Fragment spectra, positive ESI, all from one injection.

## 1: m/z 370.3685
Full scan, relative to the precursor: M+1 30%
311.295:999[C20H39O2+ loss of C3H9N] 370.368:340[C23H48NO2+ precursor] 85.029:63[C4H5O2+] 325.330:37 86.032:16 60.082:14 290.339:12
Call: [M]+ of C23H48NO2; probably Choline stearate, CCCCCCCCCCCCCCCCCC(=O)OCC[N+](C)(C)C or a near isomer. Elutes at 4.4 min.
Candidates for C23H48NO2 [M]+, with the chance of each: Choline stearate, CCCCCCCCCCCCCCCCCC(=O)OCC[N+](C)(C)C, p=72% | other, p=28%

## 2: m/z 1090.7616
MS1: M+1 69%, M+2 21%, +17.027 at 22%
224.164:999[C11H20N4O+•] 142.086:828[C7H12NO2+] 100.113:617[C6H14N+] 199.144:582[C10H19N2O2+] 425.312:517 156.102:487[C8H14NO2+] 114.092:413[C6H12NO+] 298.212:378[C11H24N9O+] 397.282:275 323.234:272[C18H31N2O3+] 694.485:260 270.181:254 341.218:252 128.107:246[C7H14NO+] 228.135:238[C10H18N3O3+] 86.097:235[C5H12N+] 581.404:216 210.149:210[C12H20NO2+] 567.386:208 171.149:194[C9H19N2O+] 468.316:189 355.234:151
Call: Ion C55H100N11O11+, likely [M+H]+ of C55H99N11O11; structure open. Elutes at 4.1 min.
Candidates for C55H99N11O11 [M+H]+, with the chance of each: CCC1NC(=O)CN(C)C(=O)C(C(C)C)N(C)C(=O)C(CC(C)C)N(C)C(=O)C(CC(C)C)N(C)C(=O)C(C)NC(=O)C(C)NC(=O)C(CC(C)C)N(C)C(=O)C(C(C)C)NC(=O)C(CC(C)C)N(C)C(=O)CN(C)C1=O, p=17% | other, p=83%

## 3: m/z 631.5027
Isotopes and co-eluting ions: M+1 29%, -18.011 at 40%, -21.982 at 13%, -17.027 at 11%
631.501:999[C36H68N2NaO5+ precursor] 214.834:65 350.231:57[C18H33NNaO4+] 487.389:31[C28H52N2NaO3+] 336.252:28[C18H35NNaO3+] 318.241:28[C18H33NNaO2+] 334.236:28[C18H33NNaO3+] 250.143:26[C12H21NNaO3+] 194.116:25[C9H17NNaO2+] 460.378:22 220.131:16[C11H19NNaO2+] 302.206:14 60.978:11 210.110:10[C9H17NNaO3+] 352.248:9 503.386:9 127.839:9 474.389:9 330.741:8 57.034:8[C3H5O+] 89.061:7 336.212:7
Call: Tentative composition C36H68N2NaO5+. This scan alone may not settle the call. Elutes at 4.3 min.

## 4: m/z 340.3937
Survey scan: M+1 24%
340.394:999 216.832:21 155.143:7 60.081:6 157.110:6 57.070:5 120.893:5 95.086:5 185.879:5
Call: The ion is C23H50N+. This scan alone may not settle the call. Elutes at 4.1 min.

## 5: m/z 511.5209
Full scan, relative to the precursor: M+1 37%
256.264:999[C16H34NO+] 302.161:40 60.984:29 89.060:20 121.148:18 292.307:17
Call: Tentative composition C32H67N2O2+. Elutes at 4.4 min.

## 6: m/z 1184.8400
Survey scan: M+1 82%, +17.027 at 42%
214.788:999 425.311:949 224.165:920[C13H22NO2+] 199.145:797[C10H19N2O2+] 322.212:790[C13H24N9O+] 675.480:713 298.212:644 100.112:601[C6H14N+] 156.102:516[C8H14NO2+] 251.175:481[C14H23N2O2+] 171.149:472 142.086:449[C7H12NO2+] 128.107:432[C7H14NO+] 223.180:410 210.149:374[C12H20NO2+] 323.233:336 114.092:300[C6H12NO+] 1184.850:273[C62H110N11O11+ precursor] 397.278:263 194.117:238[C9H14N4O+•] 449.311:237 694.481:220
Call: The ion is C62H110N11O11+. Elutes at 4.2 min.

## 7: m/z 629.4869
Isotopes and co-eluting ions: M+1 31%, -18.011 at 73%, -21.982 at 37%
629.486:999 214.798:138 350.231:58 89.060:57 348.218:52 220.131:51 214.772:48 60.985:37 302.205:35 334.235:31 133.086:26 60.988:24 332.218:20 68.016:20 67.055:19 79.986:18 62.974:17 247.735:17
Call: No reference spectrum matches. Formula: undetermined. Low-mass fragments fit 133.086 C6H13O3+, 89.060 C4H9O2+, 67.055 C5H7+. Elutes at 4.1 min.

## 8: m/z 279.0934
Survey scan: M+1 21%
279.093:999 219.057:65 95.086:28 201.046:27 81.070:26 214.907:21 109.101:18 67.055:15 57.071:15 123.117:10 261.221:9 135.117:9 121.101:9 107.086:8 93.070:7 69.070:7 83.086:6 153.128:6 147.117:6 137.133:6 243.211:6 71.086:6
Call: The ion is C18H16OP+. Elutes at 4.2 min.

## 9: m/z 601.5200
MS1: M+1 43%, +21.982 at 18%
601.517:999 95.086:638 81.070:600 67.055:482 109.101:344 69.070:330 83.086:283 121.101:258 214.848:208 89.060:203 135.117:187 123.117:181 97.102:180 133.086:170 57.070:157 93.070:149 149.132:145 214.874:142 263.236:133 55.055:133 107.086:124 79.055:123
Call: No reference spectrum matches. Formula: undetermined. Low-mass fragments fit 149.132 C11H17+, 135.117 C10H15+, 123.117 C9H15+, 121.101 C9H13+, 109.101 C8H13+, 107.086 C8H11+, 97.102 C7H13+, 95.086 C7H11+, 93.070 C7H9+, 89.060 C4H9O2+, 83.086 C6H11+, 81.070 C6H9+, 79.055 C6H7+, 69.070 C5H9+, 67.055 C5H7+, 57.070 C4H9+, 55.055 C4H7+. Elutes at 4.3 min.

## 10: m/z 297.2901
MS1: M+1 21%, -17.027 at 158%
256.263:999[C16H34NO+ loss of C2H3N] 88.076:24 102.092:16
Call: Tentative composition C18H37N2O+. Elutes at 4.4 min.

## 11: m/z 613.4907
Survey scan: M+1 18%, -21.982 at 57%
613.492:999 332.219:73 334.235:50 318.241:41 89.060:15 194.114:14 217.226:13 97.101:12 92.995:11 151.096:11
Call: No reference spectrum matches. Formula: undetermined. Low-mass fragments fit 97.101 C7H13+, 89.060 C4H9O2+. Elutes at 4.5 min.

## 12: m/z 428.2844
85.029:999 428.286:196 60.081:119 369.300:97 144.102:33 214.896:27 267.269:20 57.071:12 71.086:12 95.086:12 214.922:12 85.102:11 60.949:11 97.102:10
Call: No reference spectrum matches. Formula candidates: C19H42NO9+, score 0.36; C23H42NO4S+, score 0.13. Low-mass fragments fit 85.029 C4H5O2+, 60.081 C3H10N+. The spectrum may be mixed. Elutes at 4.4 min.

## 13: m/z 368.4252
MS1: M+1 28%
368.425:999[C25H54N+ precursor] 60.986:13 71.086:9[C5H11+] 60.082:9[C3H10N+] 136.110:5
Call: Tentative composition C25H54N+. Likely class: Organonitrogen compounds. Elutes at 4.5 min.
Candidates for C25H54N [M]+, with the chance of each: docosyl(trimethyl)azanium, CCCCCCCCCCCCCCCCCCCCCC[N+](C)(C)C, p=24% | methyltrioctylammonium, CCCCCCCC[N+](C)(CCCCCCCC)CCCCCCCC, p=7% | other, p=69%

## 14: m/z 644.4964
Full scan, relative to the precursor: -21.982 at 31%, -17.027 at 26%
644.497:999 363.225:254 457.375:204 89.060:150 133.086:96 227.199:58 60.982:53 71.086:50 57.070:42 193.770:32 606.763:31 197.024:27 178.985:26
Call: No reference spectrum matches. Formula: undetermined. Low-mass fragments fit 89.060 C4H9O2+, 71.086 C5H11+, 57.070 C4H9+. Elutes at 4.0 min.

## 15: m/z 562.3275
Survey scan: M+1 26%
104.107:999[C5H14NO+] 503.254:236[C23H45KO7P+ loss of C3H9N] 86.097:211[C5H12N+] 214.997:136 222.024:40 60.920:28 302.166:25 60.917:20 203.008:18 51.903:18 184.072:18 477.124:17 81.070:16
Call: A weak lead: LPC 18:0, C26H54NO7P, [M+K]+. Elutes at 4.6 min.

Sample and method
Organism or sample type: Mus musculus
Acquired on: Thermo Q Exactive HF-X Orbitrap
Genotype: wild type
Strain: C57BL/6J
Material: liver
Method: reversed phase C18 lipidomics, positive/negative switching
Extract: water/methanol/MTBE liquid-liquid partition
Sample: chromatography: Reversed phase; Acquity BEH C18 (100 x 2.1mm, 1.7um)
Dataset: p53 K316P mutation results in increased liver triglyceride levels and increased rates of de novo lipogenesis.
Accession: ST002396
